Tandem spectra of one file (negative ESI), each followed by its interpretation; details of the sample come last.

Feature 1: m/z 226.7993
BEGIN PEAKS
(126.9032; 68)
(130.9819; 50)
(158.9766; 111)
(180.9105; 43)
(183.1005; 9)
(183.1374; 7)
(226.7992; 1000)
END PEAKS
Likely inorganic or metal-containing ion. Observed at 1417 s. CE 25.

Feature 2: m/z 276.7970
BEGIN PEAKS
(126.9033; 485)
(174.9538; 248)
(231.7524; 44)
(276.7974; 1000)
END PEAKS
Likely inorganic or metal-containing ion. This scan alone may not settle the call. Observed at 1416 s. CE 25.

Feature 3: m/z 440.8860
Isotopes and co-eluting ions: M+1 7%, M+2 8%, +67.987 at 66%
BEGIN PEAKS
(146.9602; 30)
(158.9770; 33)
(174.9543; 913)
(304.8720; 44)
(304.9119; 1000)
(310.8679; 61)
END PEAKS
Likely inorganic or metal-containing ion. This scan alone may not settle the call. Observed at 1416 s. CE 25.

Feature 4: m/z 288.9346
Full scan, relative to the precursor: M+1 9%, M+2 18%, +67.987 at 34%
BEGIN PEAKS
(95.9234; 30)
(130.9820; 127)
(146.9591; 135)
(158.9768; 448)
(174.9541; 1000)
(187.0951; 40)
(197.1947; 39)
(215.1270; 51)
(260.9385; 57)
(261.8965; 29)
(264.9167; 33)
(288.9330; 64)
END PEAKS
Likely inorganic or metal-containing ion. Observed at 1419 s. CE 25.

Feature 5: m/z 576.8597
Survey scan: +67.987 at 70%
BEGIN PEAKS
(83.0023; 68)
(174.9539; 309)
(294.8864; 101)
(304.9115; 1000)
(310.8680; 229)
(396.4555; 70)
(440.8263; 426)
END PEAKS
Likely inorganic or metal-containing ion. Observed at 1415 s. CE 25.

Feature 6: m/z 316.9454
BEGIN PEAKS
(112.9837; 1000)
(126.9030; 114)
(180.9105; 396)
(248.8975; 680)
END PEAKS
Likely inorganic or metal-containing ion. The spectrum may be mixed. Observed at 1414 s. CE 25.

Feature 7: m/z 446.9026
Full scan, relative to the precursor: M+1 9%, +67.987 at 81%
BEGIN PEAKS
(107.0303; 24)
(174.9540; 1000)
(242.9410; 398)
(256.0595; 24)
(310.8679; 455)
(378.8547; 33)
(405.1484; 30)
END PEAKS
Likely inorganic or metal-containing ion. Observed at 1415 s. CE 25.

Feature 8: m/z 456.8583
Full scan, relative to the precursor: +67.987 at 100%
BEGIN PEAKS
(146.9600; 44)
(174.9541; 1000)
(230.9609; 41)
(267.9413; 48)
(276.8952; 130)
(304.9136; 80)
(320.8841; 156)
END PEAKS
Likely inorganic or metal-containing ion. Observed at 1418 s. CE 25.

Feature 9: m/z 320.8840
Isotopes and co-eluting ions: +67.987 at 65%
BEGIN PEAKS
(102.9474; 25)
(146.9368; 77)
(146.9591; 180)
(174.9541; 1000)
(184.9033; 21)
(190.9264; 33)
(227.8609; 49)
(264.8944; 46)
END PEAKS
Likely inorganic or metal-containing ion. Observed at 1418 s. CE 25.

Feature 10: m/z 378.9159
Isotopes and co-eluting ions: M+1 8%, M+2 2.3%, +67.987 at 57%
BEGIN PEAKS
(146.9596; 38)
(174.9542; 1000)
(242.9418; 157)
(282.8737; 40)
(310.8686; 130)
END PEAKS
Likely inorganic or metal-containing ion. Observed at 1417 s. CE 25.

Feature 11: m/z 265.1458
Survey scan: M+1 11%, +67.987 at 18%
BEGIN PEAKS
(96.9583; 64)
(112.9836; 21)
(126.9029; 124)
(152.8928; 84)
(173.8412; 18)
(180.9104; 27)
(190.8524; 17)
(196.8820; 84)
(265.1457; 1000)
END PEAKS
Likely inorganic or metal-containing ion. Observed at 1414 s. CE 25.

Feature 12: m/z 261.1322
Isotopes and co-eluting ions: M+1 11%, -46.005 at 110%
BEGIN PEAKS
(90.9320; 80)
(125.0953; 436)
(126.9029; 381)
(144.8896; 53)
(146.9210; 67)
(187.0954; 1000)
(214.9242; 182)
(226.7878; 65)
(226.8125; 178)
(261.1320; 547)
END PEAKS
The ion is C12H21O6-. This scan alone may not settle the call. Observed at 1414 s. CE 25.
Peak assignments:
  125.0953 C8H13O-
  187.0954 C9H15O4-
  261.1320 C12H21O6- (precursor)

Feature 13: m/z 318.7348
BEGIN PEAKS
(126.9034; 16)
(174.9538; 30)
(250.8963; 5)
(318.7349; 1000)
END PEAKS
Likely inorganic or metal-containing ion. This scan alone may not settle the call. Observed at 1416 s. CE 25.

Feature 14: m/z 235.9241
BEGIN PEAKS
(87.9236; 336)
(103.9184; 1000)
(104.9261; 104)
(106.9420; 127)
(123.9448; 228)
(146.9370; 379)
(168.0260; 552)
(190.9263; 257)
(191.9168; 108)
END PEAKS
Likely inorganic or metal-containing ion. Observed at 1415 s. CE 25.

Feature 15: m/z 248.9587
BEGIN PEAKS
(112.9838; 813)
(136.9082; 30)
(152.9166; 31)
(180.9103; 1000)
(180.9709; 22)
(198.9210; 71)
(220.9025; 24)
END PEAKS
Likely inorganic or metal-containing ion. The spectrum may be mixed. Observed at 1418 s. CE 25.

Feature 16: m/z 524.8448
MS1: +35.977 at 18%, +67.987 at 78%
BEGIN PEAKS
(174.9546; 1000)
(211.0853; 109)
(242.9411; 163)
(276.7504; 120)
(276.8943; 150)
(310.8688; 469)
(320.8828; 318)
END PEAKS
Likely inorganic or metal-containing ion. Observed at 1416 s. CE 25.

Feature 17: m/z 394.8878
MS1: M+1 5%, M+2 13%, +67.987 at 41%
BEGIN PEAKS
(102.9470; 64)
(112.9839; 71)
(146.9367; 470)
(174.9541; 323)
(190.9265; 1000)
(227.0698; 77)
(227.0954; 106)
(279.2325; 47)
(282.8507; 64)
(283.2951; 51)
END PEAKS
Likely inorganic or metal-containing ion. Observed at 1415 s. CE 25.

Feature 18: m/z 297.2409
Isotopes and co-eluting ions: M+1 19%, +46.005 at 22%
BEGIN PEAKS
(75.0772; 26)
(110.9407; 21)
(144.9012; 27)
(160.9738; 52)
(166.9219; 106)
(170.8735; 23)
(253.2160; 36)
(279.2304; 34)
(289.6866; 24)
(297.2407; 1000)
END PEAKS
The ion is C18H33O3-. This scan alone may not settle the call. Observed at 1414 s. CE 25.

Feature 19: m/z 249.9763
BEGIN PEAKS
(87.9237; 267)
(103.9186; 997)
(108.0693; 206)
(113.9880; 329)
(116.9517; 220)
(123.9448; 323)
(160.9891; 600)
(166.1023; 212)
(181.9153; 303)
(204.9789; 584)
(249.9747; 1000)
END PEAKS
Likely inorganic or metal-containing ion. Observed at 1418 s. CE 25.

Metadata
Organism or sample type: Mus musculus
Instrument: Thermo Q Exactive Plus Orbitrap
Time: 16 weeks
Treatment: normal diet
Genotype: wild type
Method: negative mode, reversed phase C18
Material: liver
Run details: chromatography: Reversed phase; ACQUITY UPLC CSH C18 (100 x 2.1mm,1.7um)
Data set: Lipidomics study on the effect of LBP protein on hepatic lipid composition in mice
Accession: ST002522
